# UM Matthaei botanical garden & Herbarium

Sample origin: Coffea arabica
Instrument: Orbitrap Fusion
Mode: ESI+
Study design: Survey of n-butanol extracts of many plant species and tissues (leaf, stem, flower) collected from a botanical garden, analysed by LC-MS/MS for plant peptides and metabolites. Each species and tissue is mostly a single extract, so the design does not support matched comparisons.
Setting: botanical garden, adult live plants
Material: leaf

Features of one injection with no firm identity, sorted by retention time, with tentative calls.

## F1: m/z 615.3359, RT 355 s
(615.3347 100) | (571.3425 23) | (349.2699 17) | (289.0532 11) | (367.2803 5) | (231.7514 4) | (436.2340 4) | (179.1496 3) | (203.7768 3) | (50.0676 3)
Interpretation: Ion formula probably C29H52NaO12+. This scan alone may not settle the call.

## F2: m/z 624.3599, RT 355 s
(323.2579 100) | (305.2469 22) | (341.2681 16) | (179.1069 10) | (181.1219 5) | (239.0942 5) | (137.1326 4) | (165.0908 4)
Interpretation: Ion formula probably C29H54NO13+. This ion alone may not settle the call. Estimated probability 0.66.
Annotated peaks: 137.1326 C10H17+; 165.0908 C10H13O2+; 179.1069 C11H15O2+; 181.1219 C11H17O2+; 305.2469 C20H33O2+; 323.2579 C20H35O3+; 341.2681 C20H37O4+

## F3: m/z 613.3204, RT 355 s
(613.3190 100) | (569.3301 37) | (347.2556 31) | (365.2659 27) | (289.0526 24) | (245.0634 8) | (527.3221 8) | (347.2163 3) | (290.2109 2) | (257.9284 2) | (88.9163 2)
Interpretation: Ion C29H50NaO12+, likely [M+Na]+ of C29H50O12; structure open. Estimated probability 0.80.
Annotated peaks: 245.0634 C8H14NaO7+; 289.0526 C9H14NaO9+; 347.2556 C20H36NaO3+; 365.2659 C20H38NaO4+; 527.3221 C28H47O9+ loss of CH3NaO3; 569.3301 C28H50NaO10+ loss of CO2; 613.3190 precursor
